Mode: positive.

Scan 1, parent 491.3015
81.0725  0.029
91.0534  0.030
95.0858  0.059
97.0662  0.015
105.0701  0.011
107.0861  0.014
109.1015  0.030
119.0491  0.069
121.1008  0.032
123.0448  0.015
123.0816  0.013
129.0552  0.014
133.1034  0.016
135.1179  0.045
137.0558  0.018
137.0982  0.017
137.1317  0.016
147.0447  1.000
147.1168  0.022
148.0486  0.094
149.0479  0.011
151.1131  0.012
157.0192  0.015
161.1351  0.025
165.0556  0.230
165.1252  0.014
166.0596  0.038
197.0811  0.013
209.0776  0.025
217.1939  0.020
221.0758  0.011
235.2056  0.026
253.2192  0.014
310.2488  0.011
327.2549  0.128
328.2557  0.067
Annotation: Likely formula C28H42O7 ([M+H]+, ion C28H43O7+). Confidence 0.84. RT 6.1 min.
Fragment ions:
95.0858 C7H11+
119.0491 C8H7O+
135.1179 C10H15+
147.0447 C9H7O2+
165.0556 C9H9O3+
327.2549 C19H35O4+ loss of C9H8O3

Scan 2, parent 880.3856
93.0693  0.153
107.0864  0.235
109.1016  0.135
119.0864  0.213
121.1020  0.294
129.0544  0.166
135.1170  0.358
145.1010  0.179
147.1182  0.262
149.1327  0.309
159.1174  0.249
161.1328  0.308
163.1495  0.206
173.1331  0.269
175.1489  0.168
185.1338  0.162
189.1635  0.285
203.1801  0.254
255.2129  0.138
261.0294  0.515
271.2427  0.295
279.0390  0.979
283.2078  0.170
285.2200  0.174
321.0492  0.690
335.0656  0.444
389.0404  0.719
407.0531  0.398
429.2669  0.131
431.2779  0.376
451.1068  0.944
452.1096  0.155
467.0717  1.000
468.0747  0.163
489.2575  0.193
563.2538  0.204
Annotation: Small ions: 173.1331 C13H17+, 161.1328 C12H17+, 159.1174 C12H15+, 149.1327 C11H17+, 145.1010 C11H13+, 135.1170 C10H15+, 121.1020 C9H13+, 119.0864 C9H11+, 109.1016 C8H13+, 107.0864 C8H11+. RT 5.9 min.

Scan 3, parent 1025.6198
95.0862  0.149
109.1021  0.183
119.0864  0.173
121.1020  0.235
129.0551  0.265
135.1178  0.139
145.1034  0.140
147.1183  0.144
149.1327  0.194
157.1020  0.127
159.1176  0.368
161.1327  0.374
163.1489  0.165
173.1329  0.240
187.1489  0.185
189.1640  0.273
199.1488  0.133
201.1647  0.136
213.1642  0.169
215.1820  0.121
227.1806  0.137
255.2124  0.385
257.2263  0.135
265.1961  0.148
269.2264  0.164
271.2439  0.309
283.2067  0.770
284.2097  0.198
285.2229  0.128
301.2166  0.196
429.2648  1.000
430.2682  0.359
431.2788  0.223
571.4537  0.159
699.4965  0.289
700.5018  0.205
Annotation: Small ions: 173.1329 C13H17+, 163.1489 C12H19+, 161.1327 C12H17+, 159.1176 C12H15+, 157.1020 C12H13+, 149.1327 C11H17+, 135.1178 C10H15+, 129.0551 C6H9O3+, 121.1020 C9H13+, 119.0864 C9H11+, 109.1021 C8H13+, 95.0862 C7H11+. RT 6.0 min.

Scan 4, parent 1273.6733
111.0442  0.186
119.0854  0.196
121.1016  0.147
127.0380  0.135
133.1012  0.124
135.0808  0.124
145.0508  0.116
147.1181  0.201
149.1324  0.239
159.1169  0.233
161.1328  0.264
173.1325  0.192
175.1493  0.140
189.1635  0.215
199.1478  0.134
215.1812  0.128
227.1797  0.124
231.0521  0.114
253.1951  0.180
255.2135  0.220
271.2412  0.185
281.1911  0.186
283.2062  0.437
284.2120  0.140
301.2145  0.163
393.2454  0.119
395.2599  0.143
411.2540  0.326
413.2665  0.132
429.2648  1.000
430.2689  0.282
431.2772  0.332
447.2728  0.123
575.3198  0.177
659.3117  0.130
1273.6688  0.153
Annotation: Small ions: 173.1325 C13H17+, 161.1328 C12H17+, 159.1169 C12H15+, 149.1324 C11H17+, 135.0808 C9H11O+, 133.1012 C10H13+, 121.1016 C9H13+, 119.0854 C9H11+, 111.0442 C6H7O2+. RT 5.9 min.

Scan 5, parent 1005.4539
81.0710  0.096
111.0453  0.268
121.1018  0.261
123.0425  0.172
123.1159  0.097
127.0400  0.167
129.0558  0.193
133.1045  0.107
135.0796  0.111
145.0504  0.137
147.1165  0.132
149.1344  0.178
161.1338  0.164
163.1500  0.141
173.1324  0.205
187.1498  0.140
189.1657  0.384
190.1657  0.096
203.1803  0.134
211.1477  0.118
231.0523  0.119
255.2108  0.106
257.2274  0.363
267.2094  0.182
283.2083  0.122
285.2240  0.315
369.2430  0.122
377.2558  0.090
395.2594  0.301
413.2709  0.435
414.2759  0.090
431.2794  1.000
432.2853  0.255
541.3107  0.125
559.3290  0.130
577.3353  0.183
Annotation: Small ions: 173.1324 C13H17+, 147.1165 C11H15+, 121.1018 C9H13+. RT 6.1 min.

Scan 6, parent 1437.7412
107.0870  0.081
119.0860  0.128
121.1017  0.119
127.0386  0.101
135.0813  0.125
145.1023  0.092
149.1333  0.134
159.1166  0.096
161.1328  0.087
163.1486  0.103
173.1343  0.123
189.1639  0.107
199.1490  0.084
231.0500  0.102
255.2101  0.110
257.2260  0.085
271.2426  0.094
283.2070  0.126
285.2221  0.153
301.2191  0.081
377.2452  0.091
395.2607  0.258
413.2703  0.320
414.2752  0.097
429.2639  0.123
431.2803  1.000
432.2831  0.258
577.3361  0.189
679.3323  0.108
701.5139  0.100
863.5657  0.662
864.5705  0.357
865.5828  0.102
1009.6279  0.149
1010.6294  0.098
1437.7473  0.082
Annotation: Small ions: 163.1486 C12H19+, 161.1328 C12H17+, 159.1166 C12H15+, 149.1333 C11H17+, 135.0813 C9H11O+, 121.1017 C9H13+, 119.0860 C9H11+. RT 6.0 min.

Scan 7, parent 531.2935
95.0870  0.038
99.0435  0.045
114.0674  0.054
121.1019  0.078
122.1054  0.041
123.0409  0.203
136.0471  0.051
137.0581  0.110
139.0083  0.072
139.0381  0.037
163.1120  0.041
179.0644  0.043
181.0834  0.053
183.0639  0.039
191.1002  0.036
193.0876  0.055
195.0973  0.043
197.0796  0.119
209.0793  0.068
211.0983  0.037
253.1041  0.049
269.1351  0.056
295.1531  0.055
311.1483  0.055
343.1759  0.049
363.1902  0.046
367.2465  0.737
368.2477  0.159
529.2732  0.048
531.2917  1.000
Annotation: Tentative composition C28H44NaO8+. Confidence 0.57. RT 6.1 min.
Fragment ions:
99.0435 C5H7O2+
121.1019 C9H13+
137.0581 C6H10NaO2+
163.1120 C11H15O+
181.0834 C8H14NaO3+
183.0639 C7H12NaO4+
197.0796 C8H14NaO4+
209.0793 C9H14NaO4+
295.1531 C14H24NaO5+
343.1759 C17H27O7+ loss of C11H17NaO
367.2465 C19H36NaO5+ loss of C9H8O3
531.2917 C28H44NaO8+ precursor

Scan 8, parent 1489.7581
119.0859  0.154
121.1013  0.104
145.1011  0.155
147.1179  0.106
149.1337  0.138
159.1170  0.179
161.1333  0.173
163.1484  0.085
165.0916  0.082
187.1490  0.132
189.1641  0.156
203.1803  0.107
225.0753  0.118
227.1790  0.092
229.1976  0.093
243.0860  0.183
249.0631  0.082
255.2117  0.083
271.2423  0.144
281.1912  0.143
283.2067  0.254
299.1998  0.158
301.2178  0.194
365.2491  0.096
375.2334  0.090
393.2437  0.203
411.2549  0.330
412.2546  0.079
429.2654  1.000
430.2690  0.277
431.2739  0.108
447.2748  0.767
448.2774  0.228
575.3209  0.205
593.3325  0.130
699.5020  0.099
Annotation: Small ions: 163.1484 C12H19+, 161.1333 C12H17+, 159.1170 C12H15+, 147.1179 C11H15+, 145.1011 C11H13+, 121.1013 C9H13+, 119.0859 C9H11+. RT 6.0 min.

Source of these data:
Species named by the depositors: Homo sapiens
Instrument: maXis
Method: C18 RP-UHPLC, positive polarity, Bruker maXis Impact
Material: green.pepper
Extract: ethanol
Project: CIAO C18-LC-MS/MS Positive Polarity
MassIVE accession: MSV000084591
